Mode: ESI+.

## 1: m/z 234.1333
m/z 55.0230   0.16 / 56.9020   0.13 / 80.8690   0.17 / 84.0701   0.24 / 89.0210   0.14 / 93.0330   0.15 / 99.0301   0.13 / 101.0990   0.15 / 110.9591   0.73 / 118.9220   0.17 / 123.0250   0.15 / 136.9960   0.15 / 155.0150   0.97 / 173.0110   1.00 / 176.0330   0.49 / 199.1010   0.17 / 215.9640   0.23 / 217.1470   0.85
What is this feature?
Ion formula probably C10H20NO5+. This scan alone may not settle the call. Much of the strong signal is not assigned to this ion. tR 8.8 min.

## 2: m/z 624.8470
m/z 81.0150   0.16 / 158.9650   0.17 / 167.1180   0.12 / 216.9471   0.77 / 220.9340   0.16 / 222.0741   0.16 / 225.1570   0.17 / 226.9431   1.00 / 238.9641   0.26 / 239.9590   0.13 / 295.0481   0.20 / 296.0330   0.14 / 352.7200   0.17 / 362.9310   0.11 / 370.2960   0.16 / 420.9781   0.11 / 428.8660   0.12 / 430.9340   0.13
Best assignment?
Reads as inorganic or metal-containing ion. tR 8.9 min.

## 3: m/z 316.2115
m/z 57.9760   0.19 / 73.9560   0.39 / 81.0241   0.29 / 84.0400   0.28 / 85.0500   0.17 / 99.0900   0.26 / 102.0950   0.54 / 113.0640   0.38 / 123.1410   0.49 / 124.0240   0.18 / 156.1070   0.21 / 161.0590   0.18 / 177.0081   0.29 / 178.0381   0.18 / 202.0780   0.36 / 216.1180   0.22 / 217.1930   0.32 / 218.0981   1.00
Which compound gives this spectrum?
The ion is C16H30NO5+. This scan alone may not settle the call. Much of the strong signal is not assigned to this ion. tR 8.8 min.

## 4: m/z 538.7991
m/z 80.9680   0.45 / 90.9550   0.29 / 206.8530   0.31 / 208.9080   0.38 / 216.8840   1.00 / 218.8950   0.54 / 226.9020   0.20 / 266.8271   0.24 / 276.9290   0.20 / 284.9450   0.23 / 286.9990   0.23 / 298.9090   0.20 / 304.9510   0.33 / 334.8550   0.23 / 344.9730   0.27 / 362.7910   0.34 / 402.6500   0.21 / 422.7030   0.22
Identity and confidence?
Reads as inorganic or metal-containing ion. tR 8.9 min.

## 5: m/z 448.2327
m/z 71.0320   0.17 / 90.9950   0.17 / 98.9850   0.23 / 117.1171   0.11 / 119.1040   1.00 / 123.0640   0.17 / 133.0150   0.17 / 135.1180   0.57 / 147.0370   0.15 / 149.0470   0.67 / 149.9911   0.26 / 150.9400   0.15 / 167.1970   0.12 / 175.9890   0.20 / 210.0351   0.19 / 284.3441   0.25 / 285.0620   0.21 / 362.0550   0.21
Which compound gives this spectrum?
Ion formula probably C24H34NO7+. Much of the strong signal is not assigned to this ion. tR 8.9 min.

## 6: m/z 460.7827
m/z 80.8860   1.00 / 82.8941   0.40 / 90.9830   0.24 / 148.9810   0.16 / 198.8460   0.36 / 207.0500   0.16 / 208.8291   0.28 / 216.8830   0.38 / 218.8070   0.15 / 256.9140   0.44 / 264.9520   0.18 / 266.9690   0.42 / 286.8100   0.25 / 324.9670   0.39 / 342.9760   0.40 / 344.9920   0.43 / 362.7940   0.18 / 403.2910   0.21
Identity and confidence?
Reads as inorganic or metal-containing ion. tR 8.9 min.

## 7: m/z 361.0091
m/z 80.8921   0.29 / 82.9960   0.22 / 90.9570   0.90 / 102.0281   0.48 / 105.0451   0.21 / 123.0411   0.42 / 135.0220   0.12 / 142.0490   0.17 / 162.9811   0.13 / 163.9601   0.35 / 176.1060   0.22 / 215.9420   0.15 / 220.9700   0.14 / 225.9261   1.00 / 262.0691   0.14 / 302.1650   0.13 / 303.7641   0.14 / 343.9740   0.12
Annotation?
Reads as inorganic or metal-containing ion. This scan alone may not settle the call. tR 8.8 min.

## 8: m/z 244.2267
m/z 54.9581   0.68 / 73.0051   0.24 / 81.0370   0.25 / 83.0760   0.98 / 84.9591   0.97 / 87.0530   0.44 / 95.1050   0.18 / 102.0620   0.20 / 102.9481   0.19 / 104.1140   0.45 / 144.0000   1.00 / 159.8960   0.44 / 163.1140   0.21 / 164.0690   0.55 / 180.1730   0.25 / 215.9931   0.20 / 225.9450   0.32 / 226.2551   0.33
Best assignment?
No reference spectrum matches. No formula scored well. tR 8.9 min.

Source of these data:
Organism: Homo sapiens
Instrument: Orbitrap Eclipse
This injection: method: MS/MS in quadrupole linear ion trap; material: plasma (NIST SRM 1950 reference material)
Project: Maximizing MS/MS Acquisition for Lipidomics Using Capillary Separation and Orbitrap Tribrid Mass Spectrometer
Tags: lipidomics, nanoLC, tribrid instrument
